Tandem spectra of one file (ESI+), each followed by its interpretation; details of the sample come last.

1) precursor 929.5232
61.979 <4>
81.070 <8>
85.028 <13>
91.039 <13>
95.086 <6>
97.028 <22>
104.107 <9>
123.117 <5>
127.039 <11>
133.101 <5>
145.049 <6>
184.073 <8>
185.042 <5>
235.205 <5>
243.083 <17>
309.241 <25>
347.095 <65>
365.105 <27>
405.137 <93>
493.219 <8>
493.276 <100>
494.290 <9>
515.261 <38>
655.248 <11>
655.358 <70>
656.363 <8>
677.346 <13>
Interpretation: Low-mass fragments fit 127.039 C6H7O3+, 104.107 C5H14NO+, 97.028 C5H5O2+, 95.086 C7H11+, 91.039 C3H7O3+, 85.028 C4H5O2+, 81.070 C6H9+. RT 21.2 min.

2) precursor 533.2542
433.251 <1>
460.223 <2>
461.276 <5>
462.276 <1>
471.266 <1>
473.243 <1>
474.241 <4>
475.256 <1>
477.278 <1>
487.250 <1> = C32H31N4O+ (CH2O2 lost)
490.246 <1>
500.235 <2>
505.261 <7> = C32H33N4O2+ (CO lost)
506.268 <1>
515.149 <2>
515.182 <2>
515.244 <25> = C33H31N4O2+ (H2O lost)
516.264 <1>
518.245 <1>
533.255 <100> = precursor
Interpretation: Best ion formula, uncertain: C33H33N4O3+. RT 21.4 min.
Structure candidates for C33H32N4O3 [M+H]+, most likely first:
C=CC1=C(C)C2=NC1=CC1=NC(=CC3=C(C)C4=C(O)C5(O)C(=O)CCC6C(=C5C4=N3)NC(=C2)C6C)C(CC)=C1C (0.12)
C=CC1=C(C)C2=NC1=CC1=NC(=CC3=NC4=C5C6=NC(=C2)C(C)C6CCCC5(O)OC(=O)C4=C3C)C(CC)=C1C (in silico) (0.03)
something else (0.85)

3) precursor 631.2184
104.107 <7> = C5H14NO+
467.198 <7> = C29H27N2O4+ (C7H4N2O3 lost)
468.206 <7> = C32H26N3O+ (C4H5NO6 lost)
495.182 <19>
496.189 <16>
499.215 <25> = C34H29NO3+•
500.219 <18> = C32H28N4O2+•
511.187 <7> = C30H27N2O6+ (C6H4N2O lost)
512.196 <8> = C33H26N3O3+ (C3H5NO4 lost)
523.177 <28>
525.194 <18>
526.200 <35> = C35H28NO4+ (CH3N3O3 lost)
527.144 <10>
527.208 <95>
528.215 <41>
529.234 <7>
531.219 <19>
539.188 <12>
540.195 <12>
544.226 <13>
555.136 <10>
555.220 <100>
556.207 <16>
557.203 <10>
571.217 <49>
572.222 <10>
587.252 <35>
588.252 <8>
Interpretation: C36H31N4O7+; most likely C36H30N4O7 as [M+H]+. No structure assigned. A better scan would help confirm this. RT 21.2 min.
Structure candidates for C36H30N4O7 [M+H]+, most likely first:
C=CC1=C(C(=O)OC)c2cc3[nH]c(cc4nc(c5c6[nH]c(cc1n2)c(C)c6C(=O)C5C(=O)OC)C(C=CC(=O)O)=C4C)c(C)c3C=C (0.19)
C=CC1=C(C(=O)OC)c2cc3[nH]c(cc4nc(c5c6[nH]c(cc1n2)c(C)c6C(=O)C5C(=O)O)C(C=CC(=O)OC)=C4C)c(C)c3C=C (in silico) (0.07)
C=CC1=C(C)C2=CC3=NC(=C4C5=NC(=C(C)C5=C(O)C4C(=O)OC)C=c4[nH]c(c(CC(=O)O)c4C=C)=CC1=N2)C(C=CC(=O)O)=C3C (0.03)
something else (0.71)

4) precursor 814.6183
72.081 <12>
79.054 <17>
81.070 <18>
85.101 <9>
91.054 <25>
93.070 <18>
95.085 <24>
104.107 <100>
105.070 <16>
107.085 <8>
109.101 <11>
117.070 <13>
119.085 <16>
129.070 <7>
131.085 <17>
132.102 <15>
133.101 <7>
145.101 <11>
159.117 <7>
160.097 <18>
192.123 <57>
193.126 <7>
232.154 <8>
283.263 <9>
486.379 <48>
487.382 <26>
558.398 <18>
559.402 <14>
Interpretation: Low-mass fragments fit 160.097 C7H14NO3+, 159.117 C12H15+, 145.101 C11H13+, 133.101 C10H13+, 132.102 C6H14NO2+, 131.085 C10H11+, 129.070 C10H9+, 119.085 C9H11+, 117.070 C9H9+, 109.101 C8H13+, 107.085 C8H11+, 105.070 C8H9+, 104.107 C5H14NO+, 95.085 C7H11+, 93.070 C7H9+, 91.054 C7H7+, 85.101 C6H13+, 81.070 C6H9+, 79.054 C6H7+, 72.081 C4H10N+. RT 20.9 min.

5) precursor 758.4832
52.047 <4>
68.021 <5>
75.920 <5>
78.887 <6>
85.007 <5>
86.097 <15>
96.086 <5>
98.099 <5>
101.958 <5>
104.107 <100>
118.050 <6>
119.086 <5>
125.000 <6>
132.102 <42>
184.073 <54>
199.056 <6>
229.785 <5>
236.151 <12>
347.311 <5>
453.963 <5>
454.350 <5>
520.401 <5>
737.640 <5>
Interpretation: Low-mass fragments fit 132.102 C6H14NO2+, 118.050 C4H8NO3+, 104.107 C5H14NO+, 86.097 C5H12N+. RT 21.3 min.

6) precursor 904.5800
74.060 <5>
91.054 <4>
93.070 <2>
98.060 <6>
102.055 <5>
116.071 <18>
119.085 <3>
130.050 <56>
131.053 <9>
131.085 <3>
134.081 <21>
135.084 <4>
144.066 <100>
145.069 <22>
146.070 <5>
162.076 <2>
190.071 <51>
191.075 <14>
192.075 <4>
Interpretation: Low-mass fragments fit 144.066 C6H10NO3+, 134.081 C5H12NO3+, 130.050 C5H8NO3+, 116.071 C5H10NO2+, 98.060 C5H8NO+, 74.060 C3H8NO+. RT 21.2 min.

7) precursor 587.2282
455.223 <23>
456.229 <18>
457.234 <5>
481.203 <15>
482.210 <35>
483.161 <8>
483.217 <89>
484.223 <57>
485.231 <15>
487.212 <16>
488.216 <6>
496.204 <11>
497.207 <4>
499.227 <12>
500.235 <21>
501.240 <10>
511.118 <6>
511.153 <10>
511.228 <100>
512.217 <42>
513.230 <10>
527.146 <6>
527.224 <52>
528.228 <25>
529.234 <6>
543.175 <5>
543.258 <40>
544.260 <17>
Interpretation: Best ion formula, uncertain: C35H31N4O5+. A better scan would help confirm this. RT 21.3 min.

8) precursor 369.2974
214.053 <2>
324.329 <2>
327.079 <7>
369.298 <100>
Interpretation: Composition C20H42NaO4+; not identified further. This ion alone may not settle the call. RT 21.0 min.

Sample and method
Source given for the study: environmental samples
MS platform: Q Exactive
Study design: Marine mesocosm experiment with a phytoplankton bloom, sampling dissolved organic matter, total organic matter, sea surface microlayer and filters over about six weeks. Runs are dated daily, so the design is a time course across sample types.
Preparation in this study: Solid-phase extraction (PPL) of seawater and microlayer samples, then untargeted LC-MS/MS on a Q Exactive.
Sample metadata: setting: seaspray mesocosm; extract: solid-phase extraction (PPL); material: total organic matter
Study: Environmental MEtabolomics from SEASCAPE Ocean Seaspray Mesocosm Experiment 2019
